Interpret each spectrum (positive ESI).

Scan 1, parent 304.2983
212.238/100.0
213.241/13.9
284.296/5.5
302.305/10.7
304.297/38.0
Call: Composition C21H38N+; not identified further. Likely class: Benzene and substituted derivatives. A better scan would help confirm this. (p = 0.98). Eluted at 356 s.
Annotated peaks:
- 212.238 C14H30N+ loss of C7H8

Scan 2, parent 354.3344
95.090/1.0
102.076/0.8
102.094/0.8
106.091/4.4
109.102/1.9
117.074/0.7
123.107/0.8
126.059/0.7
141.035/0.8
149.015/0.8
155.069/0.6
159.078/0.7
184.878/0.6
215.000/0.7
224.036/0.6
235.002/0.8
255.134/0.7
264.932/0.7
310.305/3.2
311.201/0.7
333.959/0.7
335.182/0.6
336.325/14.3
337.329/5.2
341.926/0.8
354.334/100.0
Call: Best ion formula, uncertain: C22H44NO2+. A better scan would help confirm this. (p = 0.79). Eluted at 359 s.
Annotated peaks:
- 109.102 C8H13+
- 336.325 C22H42NO+ loss of H2O
- 354.334 C22H44NO2+ precursor

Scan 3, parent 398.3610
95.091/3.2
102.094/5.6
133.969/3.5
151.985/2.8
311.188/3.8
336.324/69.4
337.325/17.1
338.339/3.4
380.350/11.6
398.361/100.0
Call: C24H48NO3+; most likely C24H47NO3 as [M+H]+. No structure assigned. (p = 0.76). Eluted at 360 s.
Ranked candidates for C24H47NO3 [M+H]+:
- CCCCCC=CCC=CCCCCCCCCN(CCO)CCOCCO, p=0.46
- other, p=0.54
Annotated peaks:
- 336.324 C22H42NO+ loss of C2H6O2
- 380.350 C24H46NO2+ loss of H2O
- 398.361 C24H48NO3+ precursor

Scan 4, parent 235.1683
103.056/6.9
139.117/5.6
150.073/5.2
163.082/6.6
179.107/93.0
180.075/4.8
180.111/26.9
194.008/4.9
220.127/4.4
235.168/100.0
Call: Tentatively 3,5-Ditert-butyl-4-hydroxybenzaldehyde, CC(C)(C)c1cc(C=O)cc(C(C)(C)C)c1O (C15H22O2, [M+H]+). A better scan would help confirm this. (p = 0.68). Eluted at 363 s.
Ranked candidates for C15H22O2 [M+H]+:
- 3,5-Ditert-butyl-4-hydroxybenzaldehyde, CC(C)(C)c1cc(C=O)cc(C(C)(C)C)c1O, p=0.68
- 3,5-Di-tert-butylsalicylaldehyde, CC(C)(C)c1cc(C=O)c(O)c(C(C)(C)C)c1, p=0.17
- other, p=0.15
Annotated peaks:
- 103.056 C8H7+
- 179.107 C11H15O2+ loss of C4H8
- 235.168 C15H23O2+ precursor

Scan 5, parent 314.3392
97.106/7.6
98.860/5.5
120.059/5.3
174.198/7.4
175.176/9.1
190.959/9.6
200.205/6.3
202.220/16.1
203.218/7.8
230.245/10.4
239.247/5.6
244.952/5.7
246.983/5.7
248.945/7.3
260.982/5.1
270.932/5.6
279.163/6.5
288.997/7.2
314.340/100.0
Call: Best ion formula, uncertain: C20H44NO+. A better scan would help confirm this. Eluted at 363 s.

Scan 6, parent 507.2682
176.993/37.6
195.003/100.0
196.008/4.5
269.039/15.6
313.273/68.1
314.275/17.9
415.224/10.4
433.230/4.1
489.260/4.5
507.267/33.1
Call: Likely the lipid LPG 16:0 (C22H45O9P, [M+Na]+). (p = 0.90). Eluted at 365 s.
Annotated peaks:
- 176.993 C3H7NaO5P+
- 195.003 C3H9NaO6P+
- 313.273 C19H37O3+
- 433.230 C19H39NaO7P+ loss of C3H6O2
- 489.260 C22H43NaO8P+ loss of H2O
- 507.267 C22H45NaO9P+ precursor

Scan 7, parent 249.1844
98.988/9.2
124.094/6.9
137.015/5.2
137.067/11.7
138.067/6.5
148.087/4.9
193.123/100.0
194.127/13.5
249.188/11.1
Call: Tentatively 3',5'-Bis(tert-butyl)-4'-hydroxyacetophenone, CC(=O)c1cc(C(C)(C)C)c(O)c(C(C)(C)C)c1 (C16H24O2, [M+H]+). A better scan would help confirm this. (p = 0.62). Eluted at 365 s.
Ranked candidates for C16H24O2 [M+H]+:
- 3',5'-Bis(tert-butyl)-4'-hydroxyacetophenone, CC(=O)c1cc(C(C)(C)C)c(O)c(C(C)(C)C)c1, p=0.62
- other, p=0.38
Annotated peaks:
- 193.123 C12H17O2+ loss of C4H8
- 249.188 C16H25O2+ precursor

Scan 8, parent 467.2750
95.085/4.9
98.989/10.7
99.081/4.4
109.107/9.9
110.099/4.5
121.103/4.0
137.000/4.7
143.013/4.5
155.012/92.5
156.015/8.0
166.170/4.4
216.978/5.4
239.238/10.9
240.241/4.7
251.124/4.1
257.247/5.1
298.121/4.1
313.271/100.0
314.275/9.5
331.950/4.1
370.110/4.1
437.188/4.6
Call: Best ion formula, uncertain: C22H44O8P+. Another ion of the same compound would help confirm this. Eluted at 366 s.

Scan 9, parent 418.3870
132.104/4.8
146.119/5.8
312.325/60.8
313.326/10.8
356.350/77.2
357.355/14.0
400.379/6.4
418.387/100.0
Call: Best ion formula, uncertain: C24H52NO4+. A better scan would help confirm this. Eluted at 367 s.

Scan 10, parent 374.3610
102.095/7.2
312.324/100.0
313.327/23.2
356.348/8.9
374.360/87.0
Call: Best ion formula, uncertain: C22H48NO3+. Another ion of the same compound would help confirm this. (p = 0.66). Eluted at 368 s.
Annotated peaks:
- 312.324 C20H42NO+ loss of C2H6O2
- 374.360 C22H48NO3+ precursor

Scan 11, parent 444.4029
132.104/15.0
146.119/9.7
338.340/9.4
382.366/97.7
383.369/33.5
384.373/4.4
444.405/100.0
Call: Tentatively CCCCCCCCC=CCCCCCCCCN(CCOCCO)CCOCCO or a related isomer (C26H53NO4, [M+H]+). Likely class: Organonitrogen compounds. (p = 0.66). Eluted at 378 s.
Ranked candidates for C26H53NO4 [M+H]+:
- CCCCCCCCC=CCCCCCCCCN(CCOCCO)CCOCCO, p=0.66
- CCCCCCCCC=CCCCCCCCCN(C(C)OCCO)C(C)OCCO, p=0.05
- other, p=0.29
Annotated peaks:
- 132.104 C6H14NO2+
- 146.119 C7H16NO2+
- 338.340 C22H44NO+
- 382.366 C24H48NO2+ loss of C2H6O2
- 444.405 C26H54NO4+ precursor

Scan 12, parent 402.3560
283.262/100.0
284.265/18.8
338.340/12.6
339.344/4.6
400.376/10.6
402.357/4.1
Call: Tentatively 2-hexadecanoyloxyethyl-bis(2-hydroxyethyl)-methylazanium, CCCCCCCCCCCCCCCC(=O)OCC[N+](C)(CCO)CCO or a related isomer (C23H48NO4, [M]+). A better scan would help confirm this. (p = 0.64). Eluted at 380 s.
Ranked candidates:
- 2-hexadecanoyloxyethyl-bis(2-hydroxyethyl)-methylazanium, CCCCCCCCCCCCCCCC(=O)OCC[N+](C)(CCO)CCO as [M]+, p=0.64
- 2-[2-[2-(methylamino)ethoxy]ethoxy]ethyl hexadecanoate, CCCCCCCCCCCCCCCC(=O)OCCOCCOCCNC as [M+H]+, p=0.05
- other, p=0.31
Annotated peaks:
- 283.262 C18H35O2+
- 338.340 C22H44NO+ loss of CH2O2 + H2O
- 402.357 C23H48NO4+ precursor

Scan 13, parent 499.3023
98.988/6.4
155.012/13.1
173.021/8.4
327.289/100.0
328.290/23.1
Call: A weak lead: LPG 17:0, C23H47O9P, [M+H]+. (p = 0.95). Eluted at 381 s.
Annotated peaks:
- 173.021 C3H10O6P+
- 327.289 C20H39O3+

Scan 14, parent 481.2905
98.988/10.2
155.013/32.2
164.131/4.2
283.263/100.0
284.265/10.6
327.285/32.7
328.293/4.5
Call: Best ion formula, uncertain: C23H46O8P+. A better scan would help confirm this. (p = 0.83). Eluted at 383 s.
Annotated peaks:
- 283.263 C18H35O2+

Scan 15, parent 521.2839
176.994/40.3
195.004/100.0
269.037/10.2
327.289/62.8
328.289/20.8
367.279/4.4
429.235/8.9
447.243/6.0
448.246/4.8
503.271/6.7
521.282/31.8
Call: A weak lead: LPG 17:0, C23H47O9P, [M+Na]+. Another ion of the same compound would help confirm this. (p = 0.84). Eluted at 384 s.
Annotated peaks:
- 195.004 C3H9NaO6P+
- 327.289 C20H39O3+
- 429.235 C20H39NaO6P+ loss of C3H8O3
- 503.271 C23H45NaO8P+ loss of H2O
- 521.282 C23H47NaO9P+ precursor

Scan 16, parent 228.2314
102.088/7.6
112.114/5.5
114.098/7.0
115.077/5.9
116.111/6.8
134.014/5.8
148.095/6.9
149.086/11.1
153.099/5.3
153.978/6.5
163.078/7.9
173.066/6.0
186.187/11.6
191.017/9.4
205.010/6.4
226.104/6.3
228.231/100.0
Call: Composition C14H30NO+; not identified further. A better scan would help confirm this. Eluted at 389 s.

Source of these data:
Sample origin: Bacillus subtilis
Mass spectrometer: maXis
Run details: genotype: morphotype T; strain: EA-CB0015
Dataset: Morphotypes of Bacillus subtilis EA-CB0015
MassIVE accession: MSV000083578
